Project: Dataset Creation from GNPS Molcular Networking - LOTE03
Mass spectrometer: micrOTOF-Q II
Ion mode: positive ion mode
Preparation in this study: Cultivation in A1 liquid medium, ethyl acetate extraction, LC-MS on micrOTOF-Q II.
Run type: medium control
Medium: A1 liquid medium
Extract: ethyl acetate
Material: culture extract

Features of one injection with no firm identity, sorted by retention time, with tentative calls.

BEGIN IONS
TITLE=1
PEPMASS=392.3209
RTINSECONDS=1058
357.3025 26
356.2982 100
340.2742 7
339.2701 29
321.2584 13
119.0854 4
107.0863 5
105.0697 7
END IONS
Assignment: Ion formula C24H42NO3+; adduct and structure open.

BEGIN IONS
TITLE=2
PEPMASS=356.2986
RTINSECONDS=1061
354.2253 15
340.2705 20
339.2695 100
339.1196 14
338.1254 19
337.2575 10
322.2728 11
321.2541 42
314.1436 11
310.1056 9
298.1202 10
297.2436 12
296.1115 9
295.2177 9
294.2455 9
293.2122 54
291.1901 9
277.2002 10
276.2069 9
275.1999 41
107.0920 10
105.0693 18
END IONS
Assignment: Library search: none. No formula scored well. Mass differences fit NH3 to 339.2695.

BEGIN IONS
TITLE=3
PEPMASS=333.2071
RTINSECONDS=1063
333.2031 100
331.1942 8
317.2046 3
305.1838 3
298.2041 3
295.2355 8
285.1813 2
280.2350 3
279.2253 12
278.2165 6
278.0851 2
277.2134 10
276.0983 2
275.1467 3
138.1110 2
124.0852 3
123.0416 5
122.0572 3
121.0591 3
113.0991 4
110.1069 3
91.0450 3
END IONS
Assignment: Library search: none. No formula scored well.

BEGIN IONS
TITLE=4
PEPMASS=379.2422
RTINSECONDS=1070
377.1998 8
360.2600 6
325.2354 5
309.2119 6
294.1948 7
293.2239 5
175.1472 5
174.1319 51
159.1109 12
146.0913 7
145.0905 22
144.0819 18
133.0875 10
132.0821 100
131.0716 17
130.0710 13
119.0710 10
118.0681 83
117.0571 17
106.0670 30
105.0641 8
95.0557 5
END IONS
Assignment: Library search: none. No formula scored well. By mass alone: 144.0819 C10H10N+, 132.0821 C9H10N+.

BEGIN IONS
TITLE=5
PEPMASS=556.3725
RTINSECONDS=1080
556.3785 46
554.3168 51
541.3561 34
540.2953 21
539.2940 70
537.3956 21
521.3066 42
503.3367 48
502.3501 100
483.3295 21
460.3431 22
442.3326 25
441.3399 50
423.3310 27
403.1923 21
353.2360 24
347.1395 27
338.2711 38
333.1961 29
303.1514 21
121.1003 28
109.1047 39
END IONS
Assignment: Tentative composition C33H50NO6+. A better scan would help confirm this.

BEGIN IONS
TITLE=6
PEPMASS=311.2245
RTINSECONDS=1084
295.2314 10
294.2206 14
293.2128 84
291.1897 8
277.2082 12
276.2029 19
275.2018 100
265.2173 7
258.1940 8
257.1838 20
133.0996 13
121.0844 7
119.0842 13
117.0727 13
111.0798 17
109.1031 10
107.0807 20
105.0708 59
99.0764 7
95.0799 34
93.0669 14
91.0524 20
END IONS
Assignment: Likely formula C18H30O4 ([M+H]+, ion C18H31O4+). Confidence 0.83.
Peak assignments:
  105.0708: C8H9+
  111.0798: C7H11O+
  265.2173: C17H29O2+ loss of CH2O2
  275.2018: C18H27O2+ loss of 2 H2O
  293.2128: C18H29O3+ loss of H2O
  294.2206: C18H30O3+•

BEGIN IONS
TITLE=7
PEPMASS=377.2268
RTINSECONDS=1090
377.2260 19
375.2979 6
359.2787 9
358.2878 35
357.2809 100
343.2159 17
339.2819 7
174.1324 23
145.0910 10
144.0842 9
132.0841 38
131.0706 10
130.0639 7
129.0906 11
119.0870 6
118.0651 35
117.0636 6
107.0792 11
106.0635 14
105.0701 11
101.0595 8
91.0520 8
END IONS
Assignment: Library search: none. No formula scored well. By mass alone: 118.0651 C8H8N+, 105.0701 C8H9+.

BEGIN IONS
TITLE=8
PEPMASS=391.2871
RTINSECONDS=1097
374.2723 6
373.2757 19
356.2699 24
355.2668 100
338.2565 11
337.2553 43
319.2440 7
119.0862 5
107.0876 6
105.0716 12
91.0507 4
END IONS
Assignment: Ion formula C24H39O4+; adduct and structure open. This ion alone may not settle the call.

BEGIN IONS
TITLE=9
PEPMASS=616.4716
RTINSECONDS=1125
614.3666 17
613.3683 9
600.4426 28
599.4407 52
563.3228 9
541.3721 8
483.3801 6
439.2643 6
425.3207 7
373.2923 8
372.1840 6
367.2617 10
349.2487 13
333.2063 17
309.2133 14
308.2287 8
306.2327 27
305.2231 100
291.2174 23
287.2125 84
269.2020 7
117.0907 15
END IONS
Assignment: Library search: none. Ranked ion formulas (unconfirmed): C34H67NO6P+ (score 0.14, explains 79%). Mass differences fit NH3 to 599.4407.

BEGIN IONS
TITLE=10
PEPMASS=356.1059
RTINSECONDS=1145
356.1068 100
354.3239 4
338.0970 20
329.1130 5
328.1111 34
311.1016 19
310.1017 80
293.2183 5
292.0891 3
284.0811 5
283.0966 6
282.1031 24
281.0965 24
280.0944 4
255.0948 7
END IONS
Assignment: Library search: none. Ranked ion formulas (unconfirmed): C19H19NO4P+ (score 0.53, explains 62%). The first would be C19H18NO4P as [M+H]+. If C19H19NO4P+: main product ions: 338.0970 C19H17NO3P+, 328.1111 C18H19NO3P+. Mass differences fit C2H2O3 to 282.1031.

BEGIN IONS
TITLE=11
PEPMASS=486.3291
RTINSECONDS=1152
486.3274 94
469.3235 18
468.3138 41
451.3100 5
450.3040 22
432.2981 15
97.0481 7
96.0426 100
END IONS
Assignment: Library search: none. No formula scored well. Mass differences fit H2O to 468.3138, 2 H2O to 450.3040.

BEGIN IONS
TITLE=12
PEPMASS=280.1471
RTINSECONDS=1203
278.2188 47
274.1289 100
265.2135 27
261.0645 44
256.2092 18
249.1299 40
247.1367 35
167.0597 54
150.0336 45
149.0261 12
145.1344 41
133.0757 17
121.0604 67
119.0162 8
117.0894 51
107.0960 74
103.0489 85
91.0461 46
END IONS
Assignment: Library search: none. No formula scored well. By mass alone: 133.0757 C8H9N2+.

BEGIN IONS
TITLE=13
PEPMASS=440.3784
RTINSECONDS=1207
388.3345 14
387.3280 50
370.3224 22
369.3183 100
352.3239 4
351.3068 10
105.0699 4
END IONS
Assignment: [M+NH4]+ of C26H46O4; a weak lead is CC(CCC(C)(C)O)C1CCC2C3C(O)CC4CC(O)CCC4(C)C3CC(O)C12C or something close to it. Class: Steroids and steroid derivatives. Confidence 0.51.
Chance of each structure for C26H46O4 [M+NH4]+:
  CC(CCC(C)(C)O)C1CCC2C3C(O)CC4CC(O)CCC4(C)C3CC(O)C12C 0.41
  CCC(O)CCC(C)C1CCC2C3C(O)CC4CC(O)CCC4(C)C3CC(O)C12C 0.10
  something else 0.49
Peak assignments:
  105.0699: C8H9+
  351.3068: C26H39+ loss of H11NO4
  352.3239: C22H42NO2+ loss of C4H8O2
  369.3183: C26H41O+ loss of H9NO3
  387.3280: C26H43O2+ loss of 2 H2O + NH3
  388.3345: C26H44O2+•

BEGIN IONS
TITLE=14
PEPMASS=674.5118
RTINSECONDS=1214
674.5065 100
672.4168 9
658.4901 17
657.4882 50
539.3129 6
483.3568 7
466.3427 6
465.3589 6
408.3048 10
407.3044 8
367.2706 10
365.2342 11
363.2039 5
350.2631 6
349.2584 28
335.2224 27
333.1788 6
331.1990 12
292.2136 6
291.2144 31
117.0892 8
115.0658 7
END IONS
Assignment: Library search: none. Ranked ion formulas (unconfirmed): C39H68N3O6+ (score 0.26, explains 88%).

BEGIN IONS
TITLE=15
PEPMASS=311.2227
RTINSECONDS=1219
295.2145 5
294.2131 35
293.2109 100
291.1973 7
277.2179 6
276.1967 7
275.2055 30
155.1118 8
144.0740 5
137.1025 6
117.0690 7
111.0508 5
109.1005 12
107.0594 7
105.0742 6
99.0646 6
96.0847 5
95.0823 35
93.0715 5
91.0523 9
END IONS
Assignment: Likely formula C18H30O4 ([M+H]+, ion C18H31O4+). Confidence 0.81.
Peak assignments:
  109.1005: C8H13+
  117.0690: C9H9+
  293.2109: C18H29O3+ loss of H2O
